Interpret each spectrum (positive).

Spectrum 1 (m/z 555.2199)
159.077 3 C9H12NaO+
161.058 6 C10H9O2+
180.094 3
207.063 13
245.097 3 C9H18NaO6+
259.922 3
273.145 7
274.143 3
304.079 8
345.148 4 C14H26NaO8+
361.130 3
385.115 3
433.204 3
441.187 19
451.205 4
453.214 3
459.196 7
511.225 7 C27H36NaO8+
512.240 3
530.174 3
537.202 11 C28H34NaO9+
538.215 3
539.241 3
552.145 7
553.131 3
553.232 4
553.287 3
555.219 100 C28H36NaO10+ (precursor)
Interpretation: Ion formula probably C28H36NaO10+. tR 3.5 min.

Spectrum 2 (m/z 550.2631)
107.086 16 C8H11+
133.062 23
133.099 17 C10H13+
137.058 17 C8H9O2+
149.093 17 C10H13O+
161.058 19 C10H9O2+
175.040 18
181.095 17
183.110 17
187.077 19
201.055 28
207.063 28 C11H11O4+
215.101 28
217.078 17
218.108 18
239.104 19 C16H15O2+
240.109 18
277.117 16 C19H17O2+
283.130 17 C18H19O3+
304.082 23 C15H14NO6+
324.135 21
367.193 20 C16H31O9+
411.211 20 C25H31O5+
419.201 30 C23H31O7+
469.219 25 C27H33O7+
471.243 17
515.225 100 C28H35O9+
516.225 47
Interpretation: Ion formula probably C28H40NO10+. Another ion of the same compound would help confirm this. tR 3.5 min.

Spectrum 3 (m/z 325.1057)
138.842 6
151.036 7
163.108 8
165.065 8
176.059 11
179.016 6
186.029 11
211.076 9
222.065 17
233.059 22 C16H9O2+
237.088 7 C16H13O2+
242.120 6
249.063 9
250.061 8
251.065 22
254.091 10
264.082 15
265.084 24 C17H13O3+
266.092 10
267.102 7
275.062 7
278.054 10
292.072 9
293.081 33 C18H13O4+
297.105 13
307.095 50 C19H15O4+
311.089 7 C18H15O5+
325.105 100 C19H17O5+ (precursor)
Interpretation: Ion formula probably C19H17O5+. tR 3.5 min.

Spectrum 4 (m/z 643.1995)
109.022 6
127.037 9 C6H7O3+
137.055 5 C6H10NaO2+
175.105 5
177.058 7
183.095 4
201.056 8
201.163 5 C15H21+
207.065 13 C11H11O4+
253.037 5
271.118 5
305.080 7
325.104 7
337.102 5
338.108 7
355.124 6 C22H20NaO3+
357.137 5 C13H25O11+
373.085 5
519.166 4
539.145 7
539.309 4
539.487 4
557.085 6 C24H22NaO14+
557.161 66
558.162 12
559.171 8 C26H32NaO12+
640.319 6
643.199 100 C30H36NaO14+ (precursor)
Interpretation: Likely COc1cc(C2Oc3c(OC)cc(C=CC(=O)OCC4OC(OC(C)(C)C(=O)O)C(O)C(O)C4O)cc3C2CO)ccc1O or a close isomer (C30H36O14, [M+Na]+). Likely class: 2-arylbenzofuran flavonoids. tR 3.5 min.
Candidates for C30H36O14 [M+Na]+, with the chance of each: COc1cc(C2Oc3c(OC)cc(C=CC(=O)OCC4OC(OC(C)(C)C(=O)O)C(O)C(O)C4O)cc3C2CO)ccc1O 84% | none of these 16%

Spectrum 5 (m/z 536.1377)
99.042 5 C5H7O2+
137.057 3
145.026 6 C9H5O2+
175.037 3
177.047 7
181.084 4
199.063 3
221.072 7
222.075 4
263.074 3
271.135 3
273.062 26
274.063 4
288.084 100 C15H14NO5+
289.088 14
314.042 5
322.110 4
354.123 3
355.174 3
369.117 4
407.126 6
453.167 4
469.146 3
493.152 4
534.164 6
536.138 53 C24H26NO13+ (precursor)
Interpretation: Likely formula C24H25NO13 ([M+H]+, ion C24H26NO13+). This scan alone may not settle the call. tR 3.6 min.

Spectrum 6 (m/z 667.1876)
85.029 3
103.036 5
127.036 4
137.059 4
145.045 6
201.053 8 C12H9O3+
207.062 12 C11H11O4+
249.087 4
300.065 4
305.078 8 C19H13O4+
325.111 6 C12H21O10+
337.108 5 C13H21O10+
346.069 15
355.115 13 C20H19O6+
361.091 100 C18H17O8+
362.094 16
363.096 6
377.657 11
621.233 3
665.219 7
667.185 23 C30H35O17+ (precursor)
Interpretation: Likely formula C30H34O17 ([M+H]+, ion C30H35O17+). tR 3.6 min.

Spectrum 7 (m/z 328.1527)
117.032 3 C8H5O+
121.061 11
121.103 4
122.072 3
145.027 11 C9H5O2+
145.064 4 C10H9O+
147.035 3
152.108 4
163.047 3
177.053 40 C10H9O3+
185.065 5
194.066 4
208.089 3
211.077 3
215.042 3
225.053 3 C14H9O3+
229.048 3 C13H9O4+
240.071 5
249.049 3
267.089 3
268.067 3
271.099 3
276.141 3
285.125 3
297.108 3 C18H17O4+
302.281 3
306.127 4
328.154 100 C19H22NO4+ (precursor)
Interpretation: Likely formula C19H21NO4 ([M+H]+, ion C19H22NO4+). This scan alone may not settle the call. tR 3.6 min.
Candidates for C19H21NO4 [M+H]+, with the chance of each: COc1ccc(CCNC(=O)C=Cc2ccc(O)c(OC)c2)cc1 22% | COc1cc(C=CC(=O)N(C)CCc2ccc(O)cc2)ccc1O 3% | none of these 75%

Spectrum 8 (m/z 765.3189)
105.069 11 C8H9+
127.037 11 C6H7O3+
137.061 14
143.068 19 C7H11O3+
163.109 11 C11H15O+
187.109 34 C13H15O+
205.121 28 C13H17O2+
207.059 9
215.104 38 C14H15O2+
233.117 37 C14H17O3+
251.126 12 C14H19O4+
335.150 9
341.138 10
359.148 12
360.149 13
377.161 37 C13H29O12+
377.656 11
378.161 13
395.171 100
396.174 18
413.176 23 C20H29O9+
521.201 31 C19H37O16+
539.212 36
540.212 12
557.220 85
558.247 15
643.256 11 C30H43O15+
661.259 10 C30H45O16+
Interpretation: Ion formula probably C34H53O19+. This scan alone may not settle the call. tR 3.6 min.

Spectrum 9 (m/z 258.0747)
97.062 2
109.062 3
121.024 2
144.167 2
149.127 4
153.056 2
160.115 2
177.044 3
183.072 2
185.053 2
188.046 3
189.056 4
200.152 2
201.052 3 C12H9O3+
202.031 2
213.975 2
215.056 5
216.049 2
217.049 6 C12H9O4+
227.072 3
229.049 7 C13H9O4+
231.064 2 C13H11O4+
234.944 3
239.062 2
242.045 3
243.051 32
244.056 6
258.075 100 C14H12NO4+ (precursor)
Interpretation: Likely formula C14H11NO4 ([M+H]+, ion C14H12NO4+). This scan alone may not settle the call. tR 3.7 min.

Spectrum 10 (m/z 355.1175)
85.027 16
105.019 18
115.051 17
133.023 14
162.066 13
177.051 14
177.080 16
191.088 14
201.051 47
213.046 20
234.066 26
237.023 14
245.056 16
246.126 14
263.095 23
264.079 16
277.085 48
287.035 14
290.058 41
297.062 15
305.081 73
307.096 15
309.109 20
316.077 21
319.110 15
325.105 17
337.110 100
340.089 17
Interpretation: Ion formula probably C20H19O6+. tR 3.7 min.

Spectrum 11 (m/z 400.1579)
116.050 5 C8H6N+
134.058 100 C8H8NO+
135.061 8
152.068 5 C8H10NO2+
296.110 37 C14H18NO6+
297.115 6
400.159 40 C18H26NO9+ (precursor)
Interpretation: Ion formula probably C18H26NO9+. tR 3.7 min.
Candidates for C18H25NO9 [M+H]+, with the chance of each: CNc1ccccc1C(=O)OCC1OC(OC(C)(C)C(=O)O)C(O)C(O)C1O (in silico) 11% | none of these 89%

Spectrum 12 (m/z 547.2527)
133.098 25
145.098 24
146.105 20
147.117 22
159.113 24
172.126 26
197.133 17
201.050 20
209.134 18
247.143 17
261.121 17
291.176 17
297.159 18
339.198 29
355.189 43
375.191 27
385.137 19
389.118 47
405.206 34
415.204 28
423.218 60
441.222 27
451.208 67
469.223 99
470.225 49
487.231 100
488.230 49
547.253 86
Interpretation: Ion formula probably C29H39O10+. tR 3.7 min.

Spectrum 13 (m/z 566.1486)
95.086 6 C7H11+
137.063 11
145.048 6 C6H9O4+
167.067 7 C9H11O3+
201.053 6 C12H9O3+
204.055 7
207.057 10
245.033 6
257.068 14
265.056 6
283.259 7
285.067 8
290.042 6
303.072 13
316.885 6
317.954 6
318.097 100 C16H16NO6+
319.101 17
355.201 6
367.120 6
387.214 6
388.112 6
423.142 6 C24H23O7+
482.169 12
487.225 7
521.114 6
552.162 7
566.147 88 C25H28NO14+ (precursor)
Interpretation: Ion formula probably C25H28NO14+. This scan alone may not settle the call. tR 3.7 min.

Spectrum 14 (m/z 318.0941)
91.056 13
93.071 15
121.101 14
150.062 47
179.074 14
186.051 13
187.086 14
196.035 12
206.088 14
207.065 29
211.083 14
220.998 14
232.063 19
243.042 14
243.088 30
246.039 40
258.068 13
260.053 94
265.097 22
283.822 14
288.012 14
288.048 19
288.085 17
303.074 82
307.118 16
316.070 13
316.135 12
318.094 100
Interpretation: Ion formula probably C16H16NO6+. This scan alone may not settle the call. tR 3.8 min.

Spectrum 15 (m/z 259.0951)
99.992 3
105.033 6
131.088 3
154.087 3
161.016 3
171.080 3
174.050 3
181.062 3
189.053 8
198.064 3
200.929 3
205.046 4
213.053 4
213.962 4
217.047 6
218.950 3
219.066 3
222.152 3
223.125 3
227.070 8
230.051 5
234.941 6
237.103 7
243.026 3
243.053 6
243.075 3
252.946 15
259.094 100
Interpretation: Ion formula C15H15O4+; adduct and structure open. This scan alone may not settle the call. tR 3.8 min.

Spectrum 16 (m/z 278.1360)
115.052 14 C9H7+
128.058 16
141.068 11 C11H9+
142.074 10
145.062 15 C10H9O+
153.068 11 C12H9+
156.057 11
159.076 11
167.072 11
169.064 11 C12H9O+
169.088 10
170.074 19
173.053 13
176.073 14
187.070 18
188.083 21
190.084 10 C11H12NO2+
196.074 12 C13H10NO+
198.065 14
201.090 37 C13H13O2+
202.096 19
213.081 15
214.082 11
219.101 52 C13H15O3+
228.099 20 C14H14NO2+
235.065 11
261.123 10
278.138 100 C15H20NO4+ (precursor)
Interpretation: Ion formula probably C15H20NO4+. This scan alone may not settle the call. tR 3.8 min.

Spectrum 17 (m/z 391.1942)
91.060 6
104.109 9
112.048 6
121.065 7
129.052 14 C6H9O3+
150.062 13
161.060 5 C10H9O2+
167.072 10
177.123 6
187.095 100 C9H15O4+
188.079 8
195.074 5
207.063 10 C11H11O4+
223.108 6
233.110 5
245.140 29
254.042 5
267.052 7
303.145 5
327.128 7
349.135 8
368.085 7
369.026 5
369.896 7
373.092 5
373.185 32 C18H29O8+
375.149 6
377.088 10
Interpretation: Likely formula C18H30O9 ([M+H]+, ion C18H31O9+). This scan alone may not settle the call. tR 3.8 min.
Candidates for C18H30O9 [M+H]+, with the chance of each: CC(COC(=O)CCCCC(=O)O)OCC(C)OC(=O)CCCCC(=O)O 13% | O=C(O)CCCCC(=O)OCCCOCCCOC(=O)CCCCC(=O)O (in silico) 5% | CC(COCC(C)OC(=O)CCCCC(=O)O)OC(=O)CCCCC(=O)O (in silico) 3% | none of these 79%

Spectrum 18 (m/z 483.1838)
85.030 13
121.068 6
127.039 21 C6H7O3+
129.849 9
145.047 10 C6H9O4+
149.057 6
157.103 14
169.060 9
172.100 6
175.074 7 C11H11O2+
185.080 8 C9H13O4+
185.096 12 C13H13O+
187.073 13 C12H11O2+
202.098 16
212.089 7
217.121 68 C14H17O2+
218.137 18
219.064 7 C12H11O4+
235.132 100 C14H19O3+
236.138 11
239.150 6
259.132 12 C16H19O3+
301.138 12 C18H21O4+
302.144 10
315.038 10
361.160 6 C20H25O6+
393.137 7 C16H25O11+
481.143 7
Interpretation: Likely formula C23H30O11 ([M+H]+, ion C23H31O11+). This scan alone may not settle the call. tR 3.8 min.

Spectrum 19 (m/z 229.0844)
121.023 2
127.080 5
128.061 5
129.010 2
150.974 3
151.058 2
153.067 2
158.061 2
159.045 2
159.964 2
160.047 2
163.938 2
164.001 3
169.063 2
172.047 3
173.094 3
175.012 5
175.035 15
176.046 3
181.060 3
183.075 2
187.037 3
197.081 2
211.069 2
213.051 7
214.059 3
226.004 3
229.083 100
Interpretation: Ion formula C14H13O3+; adduct and structure open. This scan alone may not settle the call. tR 3.8 min.

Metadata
Source: Citrus sinensis
Mass spectrometer: maXis 4G
Preparation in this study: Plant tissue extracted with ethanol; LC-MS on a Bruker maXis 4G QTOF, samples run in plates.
Genotype: rootstock: Sour Orange
Material: Roots
Strain: Parson Brown
Hlb disease rating: 2
Health: Unclassified
Data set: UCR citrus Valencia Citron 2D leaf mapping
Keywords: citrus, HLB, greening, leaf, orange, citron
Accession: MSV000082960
